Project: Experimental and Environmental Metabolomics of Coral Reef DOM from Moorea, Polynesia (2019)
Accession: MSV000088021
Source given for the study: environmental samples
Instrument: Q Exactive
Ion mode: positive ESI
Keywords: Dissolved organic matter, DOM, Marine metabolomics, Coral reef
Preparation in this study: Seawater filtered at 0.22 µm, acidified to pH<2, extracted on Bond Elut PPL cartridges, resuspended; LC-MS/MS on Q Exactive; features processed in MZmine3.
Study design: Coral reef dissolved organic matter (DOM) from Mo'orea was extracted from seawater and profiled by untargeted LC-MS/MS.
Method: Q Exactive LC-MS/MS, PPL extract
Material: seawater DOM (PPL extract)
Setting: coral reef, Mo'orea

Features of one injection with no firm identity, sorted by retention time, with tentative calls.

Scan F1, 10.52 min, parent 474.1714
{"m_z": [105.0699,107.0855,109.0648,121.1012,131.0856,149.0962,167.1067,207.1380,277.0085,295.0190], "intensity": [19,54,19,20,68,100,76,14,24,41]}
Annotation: Low-mass fragments fit 167.1067 C10H15O2+, 131.0856 C10H11+, 109.0648 C7H9O+, 107.0855 C8H11+, 105.0699 C8H9+.

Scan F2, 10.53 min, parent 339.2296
{"m_z": [82.9895,89.0598,95.0492,101.0962,113.0598,145.1224,153.0313,163.1331,171.0418,227.1045], "intensity": [15,78,20,20,13,28,15,16,15,100], "ion": ["H4O3P+","C4H9O2+","C6H7O+","C6H13O+","C6H9O2+","C8H17O2+","C4H10O4P+","","C4H12O5P+","C8H20O5P+"]}
Annotation: Tentative composition C16H36O5P+. Likely class: Organooxygen compounds. Estimated probability 0.88.

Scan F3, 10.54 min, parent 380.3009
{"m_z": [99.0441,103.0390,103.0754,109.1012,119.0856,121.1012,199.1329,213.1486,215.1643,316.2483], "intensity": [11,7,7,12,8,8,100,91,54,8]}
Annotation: Ion C19H42NO6+, likely [M+NH4]+ of C19H38O6; structure open.

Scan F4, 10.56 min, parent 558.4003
{"m_z": [85.0650,93.0700,99.0442,107.0857,109.0650,111.0805,133.1013,167.1068,169.1225,319.2266], "intensity": [100,62,81,64,67,61,63,83,66,71], "ion": ["C5H9O+","C7H9+","C5H7O2+","C8H11+","C7H9O+","C7H11O+","","C10H15O2+","C10H17O2+",""]}
Annotation: Tentative composition C30H56NO8+. Estimated probability 0.75.

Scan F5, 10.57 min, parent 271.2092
{"m_z": [77.0058,81.0701,83.0857,95.0855,97.1012,109.1012,111.1169,123.1168,137.1325,271.2091], "intensity": [6,10,8,13,6,11,5,7,4,100], "ion": ["C2H5OS+","C6H9+","C6H11+","C7H11+","C7H13+","C8H13+","C8H15+","C9H15+","C10H17+","C16H31OS+ (precursor)"]}
Annotation: Ion C16H31OS+, likely [M+H]+ of C16H30OS; structure open. Estimated probability 0.88.

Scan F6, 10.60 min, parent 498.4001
{"m_z": [85.0650,85.1013,89.0598,95.0856,107.0856,109.0649,133.0861,167.1069,229.2165,273.2428], "intensity": [18,57,100,15,15,17,28,15,19,17], "ion": ["C5H9O+","C6H13+","C4H9O2+","C7H11+","C8H11+","C7H9O+","","C10H15O2+","C14H29O2+","C16H33O3+"]}
Annotation: Tentatively CCCCCCCCCCCOCCOCCOCCOCCOCCOCCOCCO or a related isomer (C25H52O8, [M+NH4]+). Likely class: Organooxygen compounds. Estimated probability 0.51.

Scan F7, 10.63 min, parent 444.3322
{"m_z": [85.0650,95.0856,107.0856,111.0805,147.1170,187.1483,205.1588,223.1695,229.1799,241.1797], "intensity": [23,23,26,39,38,30,50,100,34,25], "ion": ["C5H9O+","C7H11+","C8H11+","C7H11O+","C11H15+","C14H19+","C14H21O+","C14H23O2+","C13H25O3+","C14H25O3+"]}
Annotation: Ion C24H46NO6+, likely [M+NH4]+ of C24H42O6; structure open. Estimated probability 0.82.

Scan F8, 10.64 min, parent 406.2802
{"m_z": [85.0650,93.0700,95.0856,107.0856,123.0805,129.0183,137.0963,167.1069,185.0814,213.1484], "intensity": [44,43,66,58,52,100,42,48,68,55], "ion": ["C5H9O+","C7H9+","C7H11+","C8H11+","","C5H5O4+","C9H13O+","C10H15O2+","C9H13O4+","C12H21O3+"]}
Annotation: Tentative composition C20H40NO7+. Estimated probability 0.54.

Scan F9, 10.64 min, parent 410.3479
{"m_z": [83.0857,85.1013,87.0442,89.0598,131.1068,133.0860,229.2164,273.2428,287.2584,393.3214], "intensity": [7,41,7,100,11,14,18,6,5,16], "ion": ["C6H11+","C6H13+","C4H7O2+","","C7H15O2+","","","","","C21H45O6+"]}
Annotation: Tentatively 2-[2-[2-[2-(2-undecoxyethoxy)ethoxy]ethoxy]ethoxy]ethanol, CCCCCCCCCCCOCCOCCOCCOCCOCCO or a related isomer (C21H44O6, [M+NH4]+). Likely class: Organooxygen compounds. Estimated probability 0.50.

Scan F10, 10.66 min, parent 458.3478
{"m_z": [85.0650,93.0700,107.0856,109.0649,121.1013,131.0856,149.0963,163.0755,167.1069,203.0835], "intensity": [41,21,82,30,26,33,79,66,100,80], "ion": ["C5H9O+","C7H9+","C8H11+","C7H9O+","","C10H11+","","C10H11O2+","C10H15O2+",""]}
Annotation: Tentatively CCCCCCCCCc1ccc(OCCOCCOCCOCCOCCO)cc1 or a related isomer (C25H44O6, [M+NH4]+). This scan alone may not settle the call. Estimated probability 0.50.
Chance of each structure for C25H44O6 [M+NH4]+: CCCCCCCCCc1ccc(OCCOCCOCCOCCOCCO)cc1 24%; CCCCCCC(C)(C)c1ccc(OCCOCCOCCOCCOCCO)cc1 3%; something else 73%

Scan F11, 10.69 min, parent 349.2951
{"m_z": [81.0701,85.0650,85.1014,89.0598,93.0700,95.0855,107.0856,121.1012,151.1119,175.1118], "intensity": [19,20,59,100,18,20,19,21,20,20], "ion": ["C6H9+","C5H9O+","C6H13+","","C7H9+","C7H11+","C8H11+","","C10H15O+",""]}
Annotation: Ion C19H41O5+, likely [M+H]+ of C19H40O5; structure open. Likely class: Organooxygen compounds. This scan alone may not settle the call. Estimated probability 0.92.
Chance of each structure for C19H40O5 [M+H]+: CCCCCCCCCCOCCOCCOCCOCC(C)O (in silico) 7%; CCCCCCCCCCOCC(C)OCCOCCOCCO (in silico) 3%; something else 90%

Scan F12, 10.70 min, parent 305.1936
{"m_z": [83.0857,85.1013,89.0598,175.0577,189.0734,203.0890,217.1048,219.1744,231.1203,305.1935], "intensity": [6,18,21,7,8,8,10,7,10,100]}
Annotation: Low-mass fragments fit 89.0598 C4H9O2+, 85.1013 C6H13+, 83.0857 C6H11+. Often a marker: 89.0598 (polyethylene glycol unit); isomers are possible.

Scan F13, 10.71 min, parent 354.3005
{"m_z": [93.0699,95.0856,109.1013,119.0856,137.0963,154.1228,172.1333,309.2253,312.2326,336.2320], "intensity": [4,8,15,4,6,90,100,23,7,6], "ion": ["C7H9+","C7H11+","C8H13+","C9H11+","C9H13O+","C9H16NO+","C9H18NO2+","","",""]}
Annotation: Tentatively 2-[1-[(dodecanoylamino)methyl]cyclohexyl]acetic acid, CCCCCCCCCCCC(=O)NCC1(CC(=O)O)CCCCC1 or a related isomer (C21H39NO3, [M+H]+). Estimated probability 0.51.
Chance of each structure for C21H39NO3 [M+H]+: 2-[1-[(dodecanoylamino)methyl]cyclohexyl]acetic acid, CCCCCCCCCCCC(=O)NCC1(CC(=O)O)CCCCC1 33%; something else 67%

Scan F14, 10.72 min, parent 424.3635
{"m_z": [85.1013,89.0597,97.1012,133.0859,151.0965,153.0911,177.1122,195.1226,239.1489,407.3368], "intensity": [15,100,3,79,8,3,13,5,86,18], "ion": ["C6H13+","","","","C6H15O4+","","","C8H19O5+","C10H23O6+","C22H47O6+"]}
Annotation: Likely Laureth-5, CCCCCCCCCCCCOCCOCCOCCOCCOCCO or a close isomer (C22H46O6, [M+NH4]+). Likely class: Organooxygen compounds. Estimated probability 0.81.
Chance of each structure for C22H46O6 [M+NH4]+: Laureth-5, CCCCCCCCCCCCOCCOCCOCCOCCOCCO 81%; something else 19%

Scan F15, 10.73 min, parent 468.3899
{"m_z": [85.0649,85.1013,89.0598,93.0699,107.0856,133.0860,167.1068,177.1124,283.1753,451.3631], "intensity": [6,16,100,6,6,71,7,21,48,16], "ion": ["C5H9O+","C6H13+","","C7H9+","C8H11+","","C10H15O2+","","C12H27O7+","C24H51O7+"]}
Annotation: Ion C24H54NO7+, likely [M+NH4]+ of C24H50O7; structure open. Likely class: Organooxygen compounds. Estimated probability 0.80.
Chance of each structure for C24H50O7 [M+NH4]+: Hexaethylene glycol monododecyl ether, CCCCCCCCCCCCOCCOCCOCCOCCOCCOCCO 38%; CCCCCCCCCCC(C)OCCOCCOCCOCCOCCOCCO (in silico) 5%; something else 57%
